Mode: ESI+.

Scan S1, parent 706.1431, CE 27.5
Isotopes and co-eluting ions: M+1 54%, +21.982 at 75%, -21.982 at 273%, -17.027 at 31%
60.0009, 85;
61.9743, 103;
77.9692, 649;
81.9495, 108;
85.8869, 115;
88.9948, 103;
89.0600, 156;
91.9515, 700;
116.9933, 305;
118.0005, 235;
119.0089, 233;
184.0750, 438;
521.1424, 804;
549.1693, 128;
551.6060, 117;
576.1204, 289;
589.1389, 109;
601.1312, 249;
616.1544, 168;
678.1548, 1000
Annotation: Neutral losses: CO to 678.1548. Low-mass fragments fit 89.0600 C4H9O2+. Often a marker: 89.0600 (polyethylene glycol unit); isomers are possible. Eluted at 3.7 min.

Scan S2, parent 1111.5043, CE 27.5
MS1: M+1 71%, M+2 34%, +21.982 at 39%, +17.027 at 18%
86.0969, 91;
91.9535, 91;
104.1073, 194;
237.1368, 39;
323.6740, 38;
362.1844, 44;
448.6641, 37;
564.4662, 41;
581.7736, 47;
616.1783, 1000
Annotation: Low-mass fragments fit 104.1073 C5H14NO+, 86.0969 C5H12N+. Often a marker: 104.1073 (choline); isomers are possible. Eluted at 3.7 min.

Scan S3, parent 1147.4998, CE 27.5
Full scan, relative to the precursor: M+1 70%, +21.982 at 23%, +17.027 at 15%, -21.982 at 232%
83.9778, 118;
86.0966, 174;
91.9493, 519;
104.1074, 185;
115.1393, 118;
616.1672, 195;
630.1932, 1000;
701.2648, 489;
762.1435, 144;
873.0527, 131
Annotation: Low-mass fragments fit 104.1074 C5H14NO+, 86.0966 C5H12N+. Often a marker: 104.1074 (choline), 86.0966 (leucine or isoleucine immonium); isomers are possible. Eluted at 3.7 min.

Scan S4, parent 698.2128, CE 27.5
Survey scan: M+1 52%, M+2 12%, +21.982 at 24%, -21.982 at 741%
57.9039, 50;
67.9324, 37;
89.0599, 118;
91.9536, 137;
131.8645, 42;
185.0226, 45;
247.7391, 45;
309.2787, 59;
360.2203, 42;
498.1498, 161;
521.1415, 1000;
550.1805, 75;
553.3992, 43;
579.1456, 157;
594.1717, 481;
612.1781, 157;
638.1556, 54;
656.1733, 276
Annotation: Low-mass fragments fit 89.0599 C4H9O2+. Eluted at 3.7 min.

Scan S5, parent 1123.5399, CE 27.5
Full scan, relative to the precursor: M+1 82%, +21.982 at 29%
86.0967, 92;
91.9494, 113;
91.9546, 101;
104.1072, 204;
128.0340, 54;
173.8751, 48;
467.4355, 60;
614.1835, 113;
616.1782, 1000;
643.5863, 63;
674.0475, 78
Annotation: Low-mass fragments fit 104.1072 C5H14NO+, 86.0967 C5H12N+. Often a marker: 104.1072 (choline); isomers are possible. Eluted at 3.8 min.

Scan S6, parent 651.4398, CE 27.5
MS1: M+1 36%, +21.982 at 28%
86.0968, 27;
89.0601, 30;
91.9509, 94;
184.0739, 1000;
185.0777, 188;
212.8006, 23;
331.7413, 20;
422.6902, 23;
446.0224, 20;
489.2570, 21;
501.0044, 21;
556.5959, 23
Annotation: Ion formula C33H65NO9P+; adduct and structure open. What was isolated is the M+1 isotope of that ion. Eluted at 3.8 min.

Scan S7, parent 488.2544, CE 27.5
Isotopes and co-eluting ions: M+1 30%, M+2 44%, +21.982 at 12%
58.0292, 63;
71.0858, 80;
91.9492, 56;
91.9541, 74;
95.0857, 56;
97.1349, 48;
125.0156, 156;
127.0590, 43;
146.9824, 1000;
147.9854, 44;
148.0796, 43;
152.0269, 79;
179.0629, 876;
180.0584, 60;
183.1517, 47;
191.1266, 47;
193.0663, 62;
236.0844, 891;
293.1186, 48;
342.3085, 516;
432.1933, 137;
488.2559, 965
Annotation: Neutral losses: C4H8 to 432.1933. Low-mass fragments fit 95.0857 C7H11+, 71.0858 C5H11+, 58.0292 C2H4NO+. Eluted at 3.8 min.

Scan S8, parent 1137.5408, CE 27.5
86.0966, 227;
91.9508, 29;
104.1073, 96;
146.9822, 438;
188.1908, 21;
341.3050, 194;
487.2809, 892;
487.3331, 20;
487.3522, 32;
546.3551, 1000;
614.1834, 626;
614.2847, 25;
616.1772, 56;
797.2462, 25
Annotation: Low-mass fragments fit 104.1073 C5H14NO+, 86.0966 C5H12N+. Often a marker: 86.0966 (leucine or isoleucine immonium); isomers are possible. The spectrum may be mixed. Eluted at 3.9 min.

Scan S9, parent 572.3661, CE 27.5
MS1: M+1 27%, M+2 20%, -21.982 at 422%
86.0967, 220 "C5H12N+";
91.9472, 36;
91.9528, 77;
104.1073, 72 "C5H14NO+";
121.1015, 29;
146.9822, 1000 "C2H5NaO4P+";
178.1081, 22;
184.0741, 72;
275.2717, 21;
367.3221, 363;
389.3038, 32;
513.2969, 352 "C25H47NaO7P+";
572.3701, 65 "C28H56NNaO7P+ (precursor)"
Annotation: Likely formula C28H56NO7P ([M+Na]+, ion C28H56NNaO7P+). Likely class: Glycerophospholipids. Eluted at 3.9 min.

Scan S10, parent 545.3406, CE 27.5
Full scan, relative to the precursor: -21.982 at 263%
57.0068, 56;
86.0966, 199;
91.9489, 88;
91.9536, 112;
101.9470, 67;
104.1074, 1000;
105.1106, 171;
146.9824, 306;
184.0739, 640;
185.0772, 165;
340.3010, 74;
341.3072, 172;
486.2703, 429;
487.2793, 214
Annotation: A weak lead: LPC 20:4, C28H50NO7P, [M+H]+. What was isolated is the M+1 isotope of that ion. Eluted at 3.9 min.

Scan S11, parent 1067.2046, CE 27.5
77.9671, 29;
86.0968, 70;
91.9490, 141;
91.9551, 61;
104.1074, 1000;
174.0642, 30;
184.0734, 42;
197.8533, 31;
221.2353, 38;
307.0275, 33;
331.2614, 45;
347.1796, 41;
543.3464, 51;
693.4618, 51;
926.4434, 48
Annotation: Low-mass fragments fit 104.1074 C5H14NO+, 86.0968 C5H12N+. Often a marker: 104.1074 (choline); isomers are possible. The spectrum may be mixed. Eluted at 4.1 min.

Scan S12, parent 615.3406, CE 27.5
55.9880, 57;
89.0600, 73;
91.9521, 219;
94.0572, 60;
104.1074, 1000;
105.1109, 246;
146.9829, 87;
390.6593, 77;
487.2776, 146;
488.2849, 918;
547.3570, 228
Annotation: Low-mass fragments fit 104.1074 C5H14NO+, 89.0600 C4H9O2+. Often a marker: 104.1074 (choline); isomers are possible. Eluted at 4.1 min.

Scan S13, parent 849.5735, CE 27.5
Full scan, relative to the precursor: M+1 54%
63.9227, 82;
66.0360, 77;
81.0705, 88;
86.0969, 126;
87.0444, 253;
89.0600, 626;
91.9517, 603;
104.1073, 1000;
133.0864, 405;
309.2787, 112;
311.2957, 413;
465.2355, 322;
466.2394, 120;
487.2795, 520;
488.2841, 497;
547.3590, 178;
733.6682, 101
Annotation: Low-mass fragments fit 104.1073 C5H14NO+, 89.0600 C4H9O2+, 87.0444 C4H7O2+, 86.0969 C5H12N+, 81.0705 C6H9+. Often a marker: 104.1073 (choline), 89.0600 (polyethylene glycol unit); isomers are possible. Eluted at 4.1 min.

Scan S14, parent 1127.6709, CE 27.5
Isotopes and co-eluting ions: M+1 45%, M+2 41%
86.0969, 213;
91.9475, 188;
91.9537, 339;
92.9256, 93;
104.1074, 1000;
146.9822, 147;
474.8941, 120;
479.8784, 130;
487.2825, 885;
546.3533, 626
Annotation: Low-mass fragments fit 104.1074 C5H14NO+, 86.0969 C5H12N+. Often a marker: 104.1074 (choline), 86.0969 (leucine or isoleucine immonium); isomers are possible. Eluted at 4.2 min.

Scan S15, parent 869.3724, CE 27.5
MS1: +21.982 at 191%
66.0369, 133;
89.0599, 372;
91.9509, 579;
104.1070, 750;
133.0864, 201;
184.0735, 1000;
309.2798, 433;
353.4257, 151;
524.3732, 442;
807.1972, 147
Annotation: Low-mass fragments fit 104.1070 C5H14NO+, 89.0599 C4H9O2+. Often a marker: 104.1070 (choline), 89.0599 (polyethylene glycol unit); isomers are possible. Eluted at 4.2 min.

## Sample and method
Organism or sample type: Mus musculus
MS platform: Thermo Q Exactive Orbitrap
Study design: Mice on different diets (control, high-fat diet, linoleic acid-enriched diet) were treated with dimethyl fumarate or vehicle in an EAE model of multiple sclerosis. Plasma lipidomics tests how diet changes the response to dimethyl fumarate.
Material: blood plasma
Treatment: vehicle
Medium: high-fat diet
This injection: diet: HFD; chromatography: Reversed phase; Thermo Acclaim C30 (150 x 2.1mm,3um)
Project: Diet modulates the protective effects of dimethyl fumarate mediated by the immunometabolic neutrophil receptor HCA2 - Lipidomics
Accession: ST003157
